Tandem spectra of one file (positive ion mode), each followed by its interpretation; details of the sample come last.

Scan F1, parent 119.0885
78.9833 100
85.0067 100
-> Ion formula probably C6H15S+. This scan alone may not settle the call. Elutes at 1.4 min.

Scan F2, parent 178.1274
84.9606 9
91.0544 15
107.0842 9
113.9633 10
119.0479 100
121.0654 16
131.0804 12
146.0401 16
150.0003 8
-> Low-mass fragments fit 131.0804 C5H11N2O2+. Formula: undetermined. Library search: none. Elutes at 1.8 min.

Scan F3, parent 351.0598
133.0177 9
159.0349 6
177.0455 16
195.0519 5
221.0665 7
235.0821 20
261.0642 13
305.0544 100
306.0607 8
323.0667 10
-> Mass differences fit CH2O2 to 305.0544. Formula candidates: C10H15N4O8S+, score 0.09. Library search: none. Elutes at 1.9 min.

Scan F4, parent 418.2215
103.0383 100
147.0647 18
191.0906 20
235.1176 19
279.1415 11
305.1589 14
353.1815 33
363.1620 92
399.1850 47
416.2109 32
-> Low-mass fragments fit 103.0383 C4H7O3+. Formula: undetermined. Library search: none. Elutes at 2.6 min.

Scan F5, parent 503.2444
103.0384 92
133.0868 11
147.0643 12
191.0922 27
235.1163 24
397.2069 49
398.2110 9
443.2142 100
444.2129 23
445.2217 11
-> Low-mass fragments fit 103.0384 C4H7O3+. Formula: undetermined. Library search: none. Elutes at 2.7 min.

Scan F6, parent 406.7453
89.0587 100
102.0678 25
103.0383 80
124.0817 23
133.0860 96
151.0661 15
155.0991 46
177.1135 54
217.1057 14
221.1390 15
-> Low-mass fragments fit 133.0860 C6H13O3+, 103.0383 C4H7O3+, 89.0587 C4H9O2+. Often a marker: 133.0860 (polyethylene glycol unit), 89.0587 (polyethylene glycol unit); isomers are possible. Formula: undetermined. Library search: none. Elutes at 3.3 min.

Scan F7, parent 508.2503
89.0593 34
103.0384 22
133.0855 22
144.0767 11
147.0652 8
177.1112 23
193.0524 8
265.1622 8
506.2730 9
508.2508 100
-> Low-mass fragments fit 103.0384 C4H7O3+, 89.0593 C4H9O2+. Often a marker: 89.0593 (polyethylene glycol unit); isomers are possible. Formula: undetermined. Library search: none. Elutes at 3.5 min.

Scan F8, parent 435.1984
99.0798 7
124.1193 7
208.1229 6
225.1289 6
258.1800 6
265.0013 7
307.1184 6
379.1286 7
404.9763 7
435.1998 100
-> Ion formula probably C21H32NaO8+. Elutes at 4.3 min.

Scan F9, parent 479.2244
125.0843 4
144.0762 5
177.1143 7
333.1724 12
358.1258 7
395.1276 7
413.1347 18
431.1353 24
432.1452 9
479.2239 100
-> Low-mass fragments fit 144.0762 C5H10N3O2+. Formula: undetermined. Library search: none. Elutes at 4.3 min.

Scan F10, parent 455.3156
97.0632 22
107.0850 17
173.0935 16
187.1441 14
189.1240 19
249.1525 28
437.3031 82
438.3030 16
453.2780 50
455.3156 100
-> Ion formula probably C29H43O4+. Elutes at 4.4 min.

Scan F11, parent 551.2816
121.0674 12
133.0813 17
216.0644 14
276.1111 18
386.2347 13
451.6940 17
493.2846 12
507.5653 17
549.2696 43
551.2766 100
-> Formula: undetermined. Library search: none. Elutes at 4.8 min.

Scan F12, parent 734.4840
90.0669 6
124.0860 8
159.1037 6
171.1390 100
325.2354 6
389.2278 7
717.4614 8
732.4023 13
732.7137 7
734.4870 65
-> Ion formula probably C34H72NO15+. This scan alone may not settle the call. Elutes at 5.0 min.

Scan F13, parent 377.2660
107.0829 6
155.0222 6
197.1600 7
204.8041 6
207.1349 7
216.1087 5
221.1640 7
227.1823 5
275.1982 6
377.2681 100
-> Ion formula probably C21H38NaO4+. Elutes at 5.4 min.

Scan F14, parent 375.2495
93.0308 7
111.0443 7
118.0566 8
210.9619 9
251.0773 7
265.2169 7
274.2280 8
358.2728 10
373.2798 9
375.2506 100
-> Ion formula probably C21H36NaO4+. Another ion of the same compound would help confirm this. Elutes at 5.6 min.

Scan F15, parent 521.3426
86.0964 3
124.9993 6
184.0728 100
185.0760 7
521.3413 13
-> A weak lead: LPC 18:2, C26H50NO7P, [M+H]+. The selected precursor is its M+1 isotope peak. Elutes at 5.6 min.

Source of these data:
Organism: Homo sapiens
Mass spectrometer: maXis impact HD
Preparation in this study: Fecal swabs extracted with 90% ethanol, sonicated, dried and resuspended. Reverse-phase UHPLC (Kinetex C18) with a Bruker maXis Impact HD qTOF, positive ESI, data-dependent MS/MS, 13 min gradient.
Material: stool (fecal swab)
Method: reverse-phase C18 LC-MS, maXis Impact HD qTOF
Extract: 90% ethanol-water
Project: American Gut Phase 1 - Metabolomics
